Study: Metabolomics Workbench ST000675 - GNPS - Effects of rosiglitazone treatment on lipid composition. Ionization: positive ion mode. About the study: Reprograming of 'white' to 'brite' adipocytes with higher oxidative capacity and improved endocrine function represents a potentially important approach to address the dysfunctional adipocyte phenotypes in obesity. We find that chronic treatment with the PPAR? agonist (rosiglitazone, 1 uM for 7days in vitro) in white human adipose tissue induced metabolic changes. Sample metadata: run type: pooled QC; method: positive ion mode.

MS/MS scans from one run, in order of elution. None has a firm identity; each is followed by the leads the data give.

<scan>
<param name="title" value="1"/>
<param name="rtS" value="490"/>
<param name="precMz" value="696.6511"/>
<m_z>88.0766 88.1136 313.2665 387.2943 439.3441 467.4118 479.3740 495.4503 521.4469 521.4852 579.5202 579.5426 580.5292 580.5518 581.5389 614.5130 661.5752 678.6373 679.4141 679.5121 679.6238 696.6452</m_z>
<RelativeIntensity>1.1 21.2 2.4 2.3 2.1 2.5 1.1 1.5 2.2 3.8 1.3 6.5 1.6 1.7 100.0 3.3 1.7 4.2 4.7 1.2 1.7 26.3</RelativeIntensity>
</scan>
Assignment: Ion formula probably C43H86NO5+.
Annotated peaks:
- 678.6373 C43H84NO4+ (H2O lost)
- 696.6452 C43H86NO5+ precursor

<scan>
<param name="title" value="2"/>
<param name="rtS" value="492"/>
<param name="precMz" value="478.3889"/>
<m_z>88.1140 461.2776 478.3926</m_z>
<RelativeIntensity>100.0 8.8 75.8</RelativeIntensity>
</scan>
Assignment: Ion formula probably C29H52NO4+. This scan alone may not settle the call. Much of the strong signal is not assigned to this ion.

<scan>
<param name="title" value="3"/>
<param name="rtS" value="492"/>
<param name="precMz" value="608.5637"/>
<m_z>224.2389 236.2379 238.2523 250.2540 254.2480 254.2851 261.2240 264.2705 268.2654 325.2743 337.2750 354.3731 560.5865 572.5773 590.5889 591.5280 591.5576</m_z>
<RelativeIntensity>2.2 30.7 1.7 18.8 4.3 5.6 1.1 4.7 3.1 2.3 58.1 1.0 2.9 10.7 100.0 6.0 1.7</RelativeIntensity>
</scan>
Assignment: The ion is C38H74NO4+.

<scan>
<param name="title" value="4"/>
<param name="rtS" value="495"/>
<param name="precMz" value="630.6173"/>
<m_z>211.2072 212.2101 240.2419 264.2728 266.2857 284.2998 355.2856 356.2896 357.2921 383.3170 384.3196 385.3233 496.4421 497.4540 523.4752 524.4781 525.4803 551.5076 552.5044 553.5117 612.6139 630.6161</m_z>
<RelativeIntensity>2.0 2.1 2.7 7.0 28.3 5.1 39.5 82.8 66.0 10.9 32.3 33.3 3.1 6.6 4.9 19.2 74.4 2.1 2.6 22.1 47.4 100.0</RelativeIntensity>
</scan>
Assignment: Ion formula probably C42H80NO2+.

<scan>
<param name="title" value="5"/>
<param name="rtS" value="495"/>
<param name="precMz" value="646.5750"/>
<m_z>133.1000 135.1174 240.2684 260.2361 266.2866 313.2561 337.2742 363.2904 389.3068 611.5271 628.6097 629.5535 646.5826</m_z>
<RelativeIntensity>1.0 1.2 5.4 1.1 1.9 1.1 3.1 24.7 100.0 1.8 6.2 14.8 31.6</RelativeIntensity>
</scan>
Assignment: Ion formula probably C41H76NO4+.
Annotated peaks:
- 240.2684 C16H34N+
- 363.2904 C23H39O3+
- 389.3068 C25H41O3+
- 629.5535 C41H73O4+ (NH3 lost)
- 646.5826 C41H76NO4+ precursor

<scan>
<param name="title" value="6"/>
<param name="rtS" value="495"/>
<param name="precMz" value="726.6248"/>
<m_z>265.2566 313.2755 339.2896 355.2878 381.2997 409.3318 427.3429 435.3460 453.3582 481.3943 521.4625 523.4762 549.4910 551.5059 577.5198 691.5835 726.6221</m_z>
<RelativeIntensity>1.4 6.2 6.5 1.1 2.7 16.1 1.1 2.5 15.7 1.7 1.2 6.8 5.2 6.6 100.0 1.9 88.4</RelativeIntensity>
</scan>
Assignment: Ion formula probably C43H84NO7+.
Annotated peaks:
- 313.2755 C19H37O3+
- 339.2896 C21H39O3+
- 409.3318 C25H45O4+
- 453.3582 C27H49O5+
- 523.4762 C33H63O4+
- 549.4910 C35H65O4+
- 551.5059 C35H67O4+
- 577.5198 C37H69O4+
- 726.6221 C43H84NO7+ precursor

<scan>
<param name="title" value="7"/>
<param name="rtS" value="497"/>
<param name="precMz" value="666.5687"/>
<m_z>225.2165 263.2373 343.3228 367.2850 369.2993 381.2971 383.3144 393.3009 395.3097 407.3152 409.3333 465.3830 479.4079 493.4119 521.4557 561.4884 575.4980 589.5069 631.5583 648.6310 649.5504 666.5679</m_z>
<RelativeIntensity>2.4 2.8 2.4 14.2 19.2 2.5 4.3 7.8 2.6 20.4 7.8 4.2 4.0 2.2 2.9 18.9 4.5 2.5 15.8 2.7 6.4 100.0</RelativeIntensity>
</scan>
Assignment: Ion formula probably C40H76NO6+.
Annotated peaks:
- 263.2373 C18H31O+
- 343.3228 C21H43O3+
- 367.2850 C22H39O4+
- 369.2993 C22H41O4+
- 383.3144 C23H43O4+
- 393.3009 C24H41O4+
- 407.3152 C25H43O4+
- 409.3333 C25H45O4+
- 465.3830 C28H51NO4+•
- 479.4079 C30H55O4+
- 493.4119 C30H55NO4+•
- 521.4557 C33H61O4+
- 561.4884 C36H65O4+
- 589.5069 C37H67NO4+•
- 631.5583 C40H73NO4+•
- 666.5679 C40H76NO6+ precursor

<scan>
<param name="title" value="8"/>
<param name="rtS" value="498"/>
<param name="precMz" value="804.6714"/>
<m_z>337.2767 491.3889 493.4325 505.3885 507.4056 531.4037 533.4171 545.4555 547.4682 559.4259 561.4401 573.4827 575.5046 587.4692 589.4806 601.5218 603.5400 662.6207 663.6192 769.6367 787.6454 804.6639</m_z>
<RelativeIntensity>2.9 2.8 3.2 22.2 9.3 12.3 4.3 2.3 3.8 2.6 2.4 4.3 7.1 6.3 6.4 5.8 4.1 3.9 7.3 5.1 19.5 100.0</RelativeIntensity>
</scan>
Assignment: Precursor loses NH3 to 787.6454, H2O + NH3 to 769.6367. Formula: undetermined. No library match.

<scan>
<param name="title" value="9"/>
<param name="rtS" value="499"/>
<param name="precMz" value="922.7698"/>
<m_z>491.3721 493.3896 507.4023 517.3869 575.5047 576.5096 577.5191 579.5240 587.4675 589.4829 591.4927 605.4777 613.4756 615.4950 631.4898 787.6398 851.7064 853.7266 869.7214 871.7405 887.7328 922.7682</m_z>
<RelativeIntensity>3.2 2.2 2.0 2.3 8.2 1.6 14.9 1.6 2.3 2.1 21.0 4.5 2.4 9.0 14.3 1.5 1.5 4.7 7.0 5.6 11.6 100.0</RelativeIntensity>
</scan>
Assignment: Ion formula probably C55H104NO9+.

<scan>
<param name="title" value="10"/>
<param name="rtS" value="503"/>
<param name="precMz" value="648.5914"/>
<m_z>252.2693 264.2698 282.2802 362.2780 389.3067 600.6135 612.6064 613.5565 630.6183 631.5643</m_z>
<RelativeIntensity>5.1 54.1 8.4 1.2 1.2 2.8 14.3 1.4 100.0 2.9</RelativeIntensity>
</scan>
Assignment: The ion is C39H79NNaO4+. This ion alone may not settle the call. Much of the strong signal is not assigned to this ion.

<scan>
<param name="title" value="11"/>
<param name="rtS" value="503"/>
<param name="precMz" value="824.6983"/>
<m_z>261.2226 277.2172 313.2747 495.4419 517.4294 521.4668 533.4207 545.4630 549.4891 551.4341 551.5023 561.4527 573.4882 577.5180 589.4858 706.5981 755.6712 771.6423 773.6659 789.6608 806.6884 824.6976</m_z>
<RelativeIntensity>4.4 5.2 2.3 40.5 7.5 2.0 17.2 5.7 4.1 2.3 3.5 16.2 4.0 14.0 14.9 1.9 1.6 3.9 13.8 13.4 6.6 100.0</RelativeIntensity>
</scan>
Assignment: Precursor loses H2O to 806.6884, H2O + NH3 to 789.6608. Formula: undetermined. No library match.

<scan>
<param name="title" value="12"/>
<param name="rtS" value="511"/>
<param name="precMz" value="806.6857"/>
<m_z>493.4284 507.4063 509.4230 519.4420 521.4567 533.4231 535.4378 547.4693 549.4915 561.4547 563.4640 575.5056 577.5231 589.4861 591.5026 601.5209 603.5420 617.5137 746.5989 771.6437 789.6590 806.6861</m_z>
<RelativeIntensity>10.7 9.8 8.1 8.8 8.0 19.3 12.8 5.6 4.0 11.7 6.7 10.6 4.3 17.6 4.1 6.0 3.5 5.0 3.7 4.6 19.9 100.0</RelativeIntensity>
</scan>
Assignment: Ion formula probably C49H92NO7+.
Annotated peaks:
- 493.4284 C31H57O4+
- 507.4063 C31H55O5+
- 509.4230 C31H57O5+
- 519.4420 C33H59O4+
- 521.4567 C33H61O4+
- 533.4231 C33H57O5+
- 535.4378 C33H59O5+
- 547.4693 C35H63O4+
- 549.4915 C35H65O4+
- 561.4547 C35H61O5+
- 575.5056 C37H67O4+
- 577.5231 C37H69O4+
- 589.4861 C37H65O5+
- 591.5026 C37H67O5+
- 601.5209 C39H69O4+
- 617.5137 C39H69O5+
- 789.6590 C49H89O7+ (NH3 lost)
- 806.6861 C49H92NO7+ precursor

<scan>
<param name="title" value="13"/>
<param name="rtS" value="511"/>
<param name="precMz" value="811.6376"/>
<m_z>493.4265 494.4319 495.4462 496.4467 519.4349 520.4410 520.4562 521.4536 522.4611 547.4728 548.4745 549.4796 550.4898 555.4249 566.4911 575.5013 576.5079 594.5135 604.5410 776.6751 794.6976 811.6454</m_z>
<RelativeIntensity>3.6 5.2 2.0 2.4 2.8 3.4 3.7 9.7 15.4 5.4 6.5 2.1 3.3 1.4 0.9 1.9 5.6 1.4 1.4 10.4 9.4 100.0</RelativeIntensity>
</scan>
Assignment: Ion formula probably C49H88NaO7+.
Annotated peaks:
- 521.4536 C31H62NaO4+
- 811.6454 C49H88NaO7+ precursor

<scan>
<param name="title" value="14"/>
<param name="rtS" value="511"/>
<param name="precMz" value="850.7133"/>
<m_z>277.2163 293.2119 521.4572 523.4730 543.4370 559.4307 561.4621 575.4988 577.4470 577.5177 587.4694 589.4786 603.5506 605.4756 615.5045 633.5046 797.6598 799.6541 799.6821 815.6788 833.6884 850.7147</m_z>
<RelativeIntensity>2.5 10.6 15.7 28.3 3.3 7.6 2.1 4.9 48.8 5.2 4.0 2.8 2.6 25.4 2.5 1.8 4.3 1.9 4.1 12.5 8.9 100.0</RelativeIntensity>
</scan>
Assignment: Ion formula probably C51H96NO8+.
Annotated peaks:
- 277.2163 C18H29O2+
- 293.2119 C18H29O3+
- 521.4572 C33H61O4+
- 523.4730 C33H63O4+
- 577.4470 C35H61O6+
- 577.5177 C37H69O4+
- 605.4756 C37H65O6+
- 815.6788 C51H91O7+ (H2O + NH3 lost)
- 833.6884 C51H93O8+ (NH3 lost)
- 850.7147 C51H96NO8+ precursor

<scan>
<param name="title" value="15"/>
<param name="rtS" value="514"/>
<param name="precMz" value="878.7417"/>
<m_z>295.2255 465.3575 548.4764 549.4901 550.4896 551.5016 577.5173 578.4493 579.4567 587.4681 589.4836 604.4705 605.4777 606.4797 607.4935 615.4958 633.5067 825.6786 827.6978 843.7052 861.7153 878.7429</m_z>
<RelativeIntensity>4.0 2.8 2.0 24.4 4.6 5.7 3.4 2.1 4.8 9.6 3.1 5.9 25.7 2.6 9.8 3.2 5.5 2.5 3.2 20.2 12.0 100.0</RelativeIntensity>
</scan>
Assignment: Precursor loses NH3 to 861.7153, H2O + NH3 to 843.7052. Formula: undetermined. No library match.

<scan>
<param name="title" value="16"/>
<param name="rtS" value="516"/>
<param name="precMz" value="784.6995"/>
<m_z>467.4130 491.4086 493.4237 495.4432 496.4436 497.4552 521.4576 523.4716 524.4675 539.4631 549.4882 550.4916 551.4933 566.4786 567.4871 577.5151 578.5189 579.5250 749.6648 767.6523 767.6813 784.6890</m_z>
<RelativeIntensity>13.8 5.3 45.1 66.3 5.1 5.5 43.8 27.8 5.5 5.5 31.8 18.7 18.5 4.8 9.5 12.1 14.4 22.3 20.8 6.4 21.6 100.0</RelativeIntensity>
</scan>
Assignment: Ion formula probably C47H94NO7+.
Annotated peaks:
- 467.4130 C29H55O4+
- 495.4432 C31H59O4+
- 497.4552 C31H61O4+
- 523.4716 C33H63O4+
- 524.4675 C32H62NO4+
- 749.6648 C47H89O6+ (H2O + NH3 lost)
- 767.6813 C47H91O7+ (NH3 lost)

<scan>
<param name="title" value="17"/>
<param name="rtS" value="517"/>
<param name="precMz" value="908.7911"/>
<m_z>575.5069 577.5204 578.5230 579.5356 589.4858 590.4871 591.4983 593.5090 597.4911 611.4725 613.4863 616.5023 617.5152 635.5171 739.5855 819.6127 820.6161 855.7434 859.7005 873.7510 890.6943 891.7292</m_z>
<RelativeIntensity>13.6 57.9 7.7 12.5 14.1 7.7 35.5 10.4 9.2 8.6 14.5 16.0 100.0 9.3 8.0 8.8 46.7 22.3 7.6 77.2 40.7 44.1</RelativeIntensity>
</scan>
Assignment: The ion is C55H106NO8+.

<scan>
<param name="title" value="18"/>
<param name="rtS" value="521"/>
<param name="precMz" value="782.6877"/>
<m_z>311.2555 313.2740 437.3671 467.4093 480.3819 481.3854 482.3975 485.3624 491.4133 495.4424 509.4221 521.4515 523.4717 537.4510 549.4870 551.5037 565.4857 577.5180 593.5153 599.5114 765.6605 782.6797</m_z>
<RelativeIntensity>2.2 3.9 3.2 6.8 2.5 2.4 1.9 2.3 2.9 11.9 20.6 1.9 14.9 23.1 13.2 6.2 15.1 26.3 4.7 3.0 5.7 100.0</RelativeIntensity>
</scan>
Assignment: Precursor loses NH3 to 765.6605. Formula: undetermined. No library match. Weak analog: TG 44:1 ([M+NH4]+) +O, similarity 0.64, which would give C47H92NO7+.

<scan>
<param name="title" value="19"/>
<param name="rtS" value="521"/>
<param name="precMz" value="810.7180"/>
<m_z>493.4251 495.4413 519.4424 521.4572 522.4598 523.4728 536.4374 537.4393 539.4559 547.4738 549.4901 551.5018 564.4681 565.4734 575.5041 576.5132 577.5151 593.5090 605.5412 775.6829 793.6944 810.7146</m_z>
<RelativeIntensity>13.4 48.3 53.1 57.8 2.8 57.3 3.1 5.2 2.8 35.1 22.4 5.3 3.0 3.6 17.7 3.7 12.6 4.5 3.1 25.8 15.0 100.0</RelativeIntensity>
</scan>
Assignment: Ion formula probably C49H96NO7+.
Annotated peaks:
- 493.4251 C31H57O4+
- 495.4413 C31H59O4+
- 521.4572 C33H61O4+
- 523.4728 C33H63O4+
- 549.4901 C35H65O4+
- 551.5018 C35H67O4+
- 775.6829 C49H91O6+ (H2O + NH3 lost)
- 793.6944 C49H93O7+ (NH3 lost)
- 810.7146 C49H96NO7+ precursor

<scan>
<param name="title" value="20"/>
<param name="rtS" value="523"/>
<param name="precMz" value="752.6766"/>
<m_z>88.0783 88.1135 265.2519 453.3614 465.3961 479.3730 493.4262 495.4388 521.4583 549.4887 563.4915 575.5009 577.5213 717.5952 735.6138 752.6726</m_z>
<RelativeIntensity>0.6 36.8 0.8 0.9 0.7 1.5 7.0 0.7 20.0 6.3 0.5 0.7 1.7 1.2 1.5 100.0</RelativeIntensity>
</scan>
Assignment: The ion is C46H90NO6+.

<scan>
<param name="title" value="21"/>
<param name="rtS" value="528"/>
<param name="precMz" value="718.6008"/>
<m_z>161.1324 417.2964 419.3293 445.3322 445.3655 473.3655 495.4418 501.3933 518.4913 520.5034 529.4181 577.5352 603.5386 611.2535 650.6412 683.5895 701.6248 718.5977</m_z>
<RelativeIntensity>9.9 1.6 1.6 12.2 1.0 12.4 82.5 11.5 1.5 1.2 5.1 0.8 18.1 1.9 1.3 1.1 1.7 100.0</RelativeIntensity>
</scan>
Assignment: Ion formula probably C44H80NO6+.
Annotated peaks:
- 161.1324 C12H17+
- 445.3322 C28H45O4+
- 473.3655 C30H49O4+
- 495.4418 C31H59O4+
- 501.3933 C32H53O4+
- 718.5977 C44H80NO6+ precursor

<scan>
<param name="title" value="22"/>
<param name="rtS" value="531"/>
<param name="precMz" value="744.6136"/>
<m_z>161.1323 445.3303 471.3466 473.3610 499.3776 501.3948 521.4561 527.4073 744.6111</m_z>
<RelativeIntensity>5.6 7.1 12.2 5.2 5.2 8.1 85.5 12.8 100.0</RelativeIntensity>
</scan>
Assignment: Ion formula probably C46H82NO6+.
Annotated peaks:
- 161.1323 C12H17+
- 445.3303 C28H45O4+
- 471.3466 C30H47O4+
- 473.3610 C30H49O4+
- 499.3776 C32H51O4+
- 501.3948 C32H53O4+
- 521.4561 C33H61O4+
- 527.4073 C34H55O4+
- 744.6111 C46H82NO6+ precursor
